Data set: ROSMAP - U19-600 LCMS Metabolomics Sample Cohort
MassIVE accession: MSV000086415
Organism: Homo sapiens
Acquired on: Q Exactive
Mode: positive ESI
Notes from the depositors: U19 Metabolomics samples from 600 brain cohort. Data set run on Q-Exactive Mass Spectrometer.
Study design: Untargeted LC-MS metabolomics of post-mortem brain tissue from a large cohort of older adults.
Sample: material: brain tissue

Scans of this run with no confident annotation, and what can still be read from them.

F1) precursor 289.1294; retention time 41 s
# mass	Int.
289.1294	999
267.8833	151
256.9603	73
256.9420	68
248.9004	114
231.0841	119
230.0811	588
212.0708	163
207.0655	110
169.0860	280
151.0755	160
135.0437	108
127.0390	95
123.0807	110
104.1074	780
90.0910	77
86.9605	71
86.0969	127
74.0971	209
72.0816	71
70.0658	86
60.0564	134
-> Tentative formulas, best first: C14H17N4O3+ (score 0.69, explains 50%). If right, neutral C14H16N4O3, [M+H]+. Under C14H17N4O3+: assigned ions: 230.0811 C13H12NO3+, 212.0708 C13H10NO2+, 169.0860 C9H13O3+, 151.0755 C9H11O2+, 135.0437 C8H7O2+, 127.0390 C6H7O3+, 123.0807 C8H11O+, 90.0910 C4H12NO+, 86.0969 C5H12N+, 74.0971 C4H12N+, 72.0816 C4H10N+, 70.0658 C4H8N+.

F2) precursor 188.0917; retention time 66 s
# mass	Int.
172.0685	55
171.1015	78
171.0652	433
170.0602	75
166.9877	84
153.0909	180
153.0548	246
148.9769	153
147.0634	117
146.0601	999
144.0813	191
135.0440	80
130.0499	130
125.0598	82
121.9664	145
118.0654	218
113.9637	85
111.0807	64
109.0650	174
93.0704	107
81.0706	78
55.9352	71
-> Best ion formula, uncertain: C8H14NO4+. Much of the strong signal is not assigned to this ion.

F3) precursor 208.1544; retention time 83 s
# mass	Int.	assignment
204.9689	89
191.9347	61
184.9695	154
156.9748	88
156.1100	128
155.1067	999	C9H15O2+ (loss of 2 H2O + NH3)
151.0755	142
149.0963	93
145.0857	57	C7H13O3+ (loss of C2H9NO)
143.9970	82
127.0756	169	C7H11O2+ (loss of C2H11NO2)
125.9866	58
123.0806	62	C8H11O+ (loss of CH11NO3)
111.0808	133	C7H11O+ (loss of C2H11NO3)
109.1016	65	C8H13+ (loss of CH9NO4)
109.0652	142	C7H9O+ (loss of C2H13NO3)
107.0859	73	C8H11+ (loss of CH11NO4)
95.0496	83	C6H7O+ (loss of C3H15NO3)
93.0705	70	C7H9+ (loss of C2H13NO4)
84.9603	130
81.0706	92	C6H9+ (loss of C3H13NO4)
59.0499	65	C3H7O+ (loss of C6H15NO3)
-> Best ion formula, uncertain: C9H22NO4+.

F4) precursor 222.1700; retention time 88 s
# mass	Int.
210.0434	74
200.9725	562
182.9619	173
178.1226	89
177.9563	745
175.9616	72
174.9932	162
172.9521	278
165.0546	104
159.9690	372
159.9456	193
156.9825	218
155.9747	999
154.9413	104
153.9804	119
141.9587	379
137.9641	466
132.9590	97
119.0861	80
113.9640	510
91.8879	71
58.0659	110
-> Best ion formula, uncertain: C10H24NO4+. This ion alone may not settle the call. Much of the strong signal is not assigned to this ion.

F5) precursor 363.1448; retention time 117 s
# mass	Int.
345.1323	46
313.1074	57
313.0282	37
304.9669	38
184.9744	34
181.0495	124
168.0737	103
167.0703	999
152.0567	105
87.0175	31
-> Tentative formulas, best first: C19H23O7+ (score 0.43, explains 43%).

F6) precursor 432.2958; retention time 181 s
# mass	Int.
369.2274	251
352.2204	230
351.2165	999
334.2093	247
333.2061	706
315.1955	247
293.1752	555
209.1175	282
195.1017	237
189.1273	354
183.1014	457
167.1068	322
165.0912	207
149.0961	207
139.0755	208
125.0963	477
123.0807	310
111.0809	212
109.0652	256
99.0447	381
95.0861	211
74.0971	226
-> Fragments with one fitting formula: 149.0961 C10H13O+, 125.0963 C8H13O+, 123.0807 C8H11O+, 111.0809 C7H11O+, 109.0652 C7H9O+, 99.0447 C5H7O2+, 95.0861 C7H11+.
